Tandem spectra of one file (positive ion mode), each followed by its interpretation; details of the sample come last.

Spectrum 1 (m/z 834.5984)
775.5707 -> 19
774.6058 -> 12
651.6448 -> 2
184.0386 -> 100 C11H6NO2+
Interpretation: Best ion formula, uncertain: C48H85NO8P+. (p = 0.69). Retention 1150 s.

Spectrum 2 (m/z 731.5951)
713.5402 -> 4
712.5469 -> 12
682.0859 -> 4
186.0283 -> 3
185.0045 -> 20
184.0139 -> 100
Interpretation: A weak lead: SM 36:2;O2, C41H81N2O6P, [M+H]+. The selected precursor is its M+2 isotope peak. (p = 0.67). Retention 1102 s.

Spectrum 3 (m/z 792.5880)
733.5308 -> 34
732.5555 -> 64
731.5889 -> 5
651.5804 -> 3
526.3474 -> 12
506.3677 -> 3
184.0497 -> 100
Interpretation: Best ion formula, uncertain: C46H83NO7P+. This scan alone may not settle the call. Much of the strong signal is not assigned to this ion. Retention 1181 s.

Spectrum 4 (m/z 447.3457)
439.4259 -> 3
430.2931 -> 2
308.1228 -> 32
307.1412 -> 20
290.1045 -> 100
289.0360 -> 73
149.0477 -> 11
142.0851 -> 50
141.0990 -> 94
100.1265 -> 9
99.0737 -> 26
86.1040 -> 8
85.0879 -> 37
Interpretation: Best ion formula, uncertain: C28H47O4+. This scan alone may not settle the call. Much of the strong signal is not assigned to this ion. Retention 1074 s.

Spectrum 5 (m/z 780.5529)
721.4394 -> 22
720.4393 -> 36
719.5378 -> 3
597.4602 -> 3
596.4672 -> 6 C38H62NO4+
184.0030 -> 100
Interpretation: A weak lead: PC 36:5, C44H78NO8P, [M+H]+. This scan alone may not settle the call. (p = 0.55). Retention 1048 s.

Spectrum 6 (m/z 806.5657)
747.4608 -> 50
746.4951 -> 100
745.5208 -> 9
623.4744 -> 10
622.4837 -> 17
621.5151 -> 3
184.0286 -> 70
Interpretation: Best ion formula, uncertain: C46H81NO8P+. This scan alone may not settle the call. Retention 1052 s.

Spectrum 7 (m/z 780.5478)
780.5504 -> 39 C42H80NNaO8P+ precursor
721.4771 -> 63 C39H71NaO8P+ loss of C3H9N
597.4846 -> 100
575.5030 -> 30
465.2376 -> 4 C23H39NaO6P+
184.0732 -> 13
146.9817 -> 58 C2H5NaO4P+
Interpretation: C42H80NNaO8P+; most likely C42H80NO8P as [M+Na]+. No structure assigned. (p = 0.83). Retention 1132 s.

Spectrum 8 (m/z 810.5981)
751.4654 -> 43
750.5186 -> 100 C43H75O8P+•
749.7393 -> 13
630.5814 -> 2
627.5025 -> 7
626.4912 -> 18 C36H69NO5P+
625.4568 -> 3
184.0450 -> 27
Interpretation: Likely the lipid PC 38:4 (C46H84NO8P, [M+H]+). This scan alone may not settle the call. (p = 0.74). Retention 1247 s.

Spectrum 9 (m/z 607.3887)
607.3903 -> 2 C38H56O4P+ precursor
551.3287 -> 27 C34H48O4P+ loss of C4H8
495.2653 -> 100 C30H40O4P+
439.2029 -> 25 C26H32O4P+
383.1409 -> 3
Interpretation: C38H56O4P+; most likely C38H55O4P as [M+H]+. No structure assigned. Class: Organic phosphoric acids and derivatives. (p = 0.88). Retention 1253 s.
Structure candidates for C38H55O4P [M+H]+, most likely first: CC(C)(C)c1ccc(OP(=O)(Oc2ccc(C(C)(C)C)cc2C(C)(C)C)Oc2ccc(C(C)(C)C)cc2C(C)(C)C)cc1 (in silico) 0.16; (2-tert-butylphenyl) bis(2,4-ditert-butylphenyl) phosphate, CC(C)(C)c1ccc(OP(=O)(Oc2ccccc2C(C)(C)C)Oc2ccc(C(C)(C)C)cc2C(C)(C)C)c(C(C)(C)C)c1 0.04; something else 0.80

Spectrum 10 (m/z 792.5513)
750.2768 -> 3
733.5145 -> 39 C43H74O7P+ loss of C2H5NO
651.5334 -> 48 C43H71O4+
609.5192 -> 22
587.5407 -> 18 C39H71O3+
497.9965 -> 3
354.2741 -> 4
341.3057 -> 6 C21H41O3+
184.0732 -> 100 C5H15NO4P+
146.9817 -> 31
133.1012 -> 3
131.0859 -> 4
124.9989 -> 4 C2H6O4P+
109.1003 -> 3
105.0700 -> 3
97.1006 -> 3
95.0853 -> 7 C7H11+
91.0538 -> 5 C7H7+
Interpretation: Best ion formula, uncertain: C45H79NO8P+. (p = 0.84). Retention 1229 s.

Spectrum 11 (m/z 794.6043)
736.5049 -> 5
735.5072 -> 54
611.5370 -> 11 C41H71O3+
184.0375 -> 100 C4H11NO5P+
Interpretation: C46H85NO7P+; most likely C46H84NO7P as [M+H]+. No structure assigned. Class: Glycerophospholipids. This scan alone may not settle the call. (p = 0.78). Retention 1186 s.

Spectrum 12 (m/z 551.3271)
551.3296 -> 6 C34H48O4P+ precursor
496.2693 -> 52
495.2661 -> 100 C30H40O4P+ loss of C4H8
440.2069 -> 25
439.2035 -> 61 C26H32O4P+
384.1446 -> 5
383.1410 -> 15 C22H24O4P+
Interpretation: C34H48O4P+; most likely C34H47O4P as [M+H]+. No structure assigned. (p = 0.72). Retention 1255 s.
Structure candidates for C34H47O4P [M+H]+, most likely first: bis(2,4-ditert-butylphenyl) phenyl phosphate, CC(C)(C)c1ccc(OP(=O)(Oc2ccccc2)Oc2ccc(C(C)(C)C)cc2C(C)(C)C)c(C(C)(C)C)c1 0.28; CC(C)(C)c1ccc(OP(=O)(Oc2ccc(C(C)(C)C)cc2)Oc2ccc(C(C)(C)C)cc2C(C)(C)C)cc1 (in silico) 0.03; something else 0.69

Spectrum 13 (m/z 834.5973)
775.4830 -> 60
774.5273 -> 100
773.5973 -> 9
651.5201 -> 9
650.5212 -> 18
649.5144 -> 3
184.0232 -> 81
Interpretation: Best ion formula, uncertain: C48H85NO8P+. This scan alone may not settle the call. Much of the strong signal is not assigned to this ion. Retention 1173 s.

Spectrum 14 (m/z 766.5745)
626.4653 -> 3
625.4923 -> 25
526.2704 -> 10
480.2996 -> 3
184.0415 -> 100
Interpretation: Best ion formula, uncertain: C44H81NO7P+. This scan alone may not settle the call. Much of the strong signal is not assigned to this ion. Retention 1163 s.

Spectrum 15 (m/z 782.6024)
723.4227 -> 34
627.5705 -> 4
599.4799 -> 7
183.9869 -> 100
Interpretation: Best ion formula, uncertain: C45H85NO7P+. This scan alone may not settle the call. Retention 1245 s.

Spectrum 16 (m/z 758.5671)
634.5672 -> 25
633.6017 -> 42
612.5652 -> 4
611.5502 -> 7 C38H76O3P+
184.0064 -> 100
Interpretation: Likely the lipid PC 34:2 (C42H80NO8P, [M+H]+). (p = 0.74). Retention 1188 s.

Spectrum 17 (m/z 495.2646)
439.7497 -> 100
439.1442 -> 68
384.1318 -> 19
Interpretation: Composition C30H40O4P+; not identified further. This scan alone may not settle the call. Much of the strong signal is not assigned to this ion. Retention 1257 s.

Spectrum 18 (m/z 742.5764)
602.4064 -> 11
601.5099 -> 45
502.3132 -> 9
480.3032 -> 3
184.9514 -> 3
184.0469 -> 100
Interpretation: Best ion formula, uncertain: C42H81NO7P+. This scan alone may not settle the call. Retention 1180 s.

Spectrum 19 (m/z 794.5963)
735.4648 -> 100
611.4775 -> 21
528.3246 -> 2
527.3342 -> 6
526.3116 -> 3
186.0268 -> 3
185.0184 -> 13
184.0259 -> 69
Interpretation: Best ion formula, uncertain: C46H83NO7P+. The selected precursor is its M+2 isotope peak. Retention 1178 s.

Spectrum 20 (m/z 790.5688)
790.5715 -> 6 C44H82NNaO7P+ precursor
732.5020 -> 14
731.4985 -> 100 C41H73NaO7P+ loss of C3H9N
608.5098 -> 10
607.5060 -> 80
586.5278 -> 3
585.5240 -> 29 C39H69O3+
184.0732 -> 2
146.9817 -> 55 C2H5NaO4P+
Interpretation: C44H82NNaO7P+; most likely C44H82NO7P as [M+Na]+. No structure assigned. (p = 0.74). Retention 1187 s.

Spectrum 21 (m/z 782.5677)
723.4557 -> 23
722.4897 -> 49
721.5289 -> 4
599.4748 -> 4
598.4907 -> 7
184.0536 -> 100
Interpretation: Composition C44H81NO8P+; not identified further. Retention 1148 s.

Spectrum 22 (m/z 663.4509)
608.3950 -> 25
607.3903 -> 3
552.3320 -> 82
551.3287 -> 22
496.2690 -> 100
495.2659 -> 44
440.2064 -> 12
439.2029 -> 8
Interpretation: [M+H]+ of C42H63O4P, probably Tris(2,4-di-tert-butylphenyl)phosphate, CC(C)(C)c1ccc(OP(=O)(Oc2ccc(C(C)(C)C)cc2C(C)(C)C)Oc2ccc(C(C)(C)C)cc2C(C)(C)C)c(C(C)(C)C)c1. Retention 1260 s.

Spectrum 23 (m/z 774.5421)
756.5280 -> 15
650.4755 -> 7
390.2515 -> 65
385.2263 -> 22
186.0966 -> 8
185.0024 -> 28
184.0159 -> 100 C7H7NO3P+
Interpretation: A weak lead: PE 40:6, C45H78NO8P, [M+H-H2O]+. This scan alone may not settle the call. (p = 0.67). Retention 1180 s.

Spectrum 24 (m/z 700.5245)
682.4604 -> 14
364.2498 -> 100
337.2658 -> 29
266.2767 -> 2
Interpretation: Best ion formula, uncertain: C39H75NO7P+. This scan alone may not settle the call. Retention 1217 s.

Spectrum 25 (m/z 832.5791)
832.5818 -> 4 C46H84NNaO8P+ precursor
773.5080 -> 17 C43H75NaO8P+ loss of C3H9N
649.5162 -> 100
627.5341 -> 15
489.2370 -> 4 C25H39NaO6P+
341.3047 -> 8 C21H41O3+
146.9817 -> 39 C2H5NaO4P+
Interpretation: A weak lead: PC 38:4, C46H84NO8P, [M+Na]+. (p = 0.50). Retention 1236 s.

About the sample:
Sample origin: Homo sapiens
Method: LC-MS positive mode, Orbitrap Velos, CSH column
Extract: modified Folch chloroform/methanol
Material: plasma
Study: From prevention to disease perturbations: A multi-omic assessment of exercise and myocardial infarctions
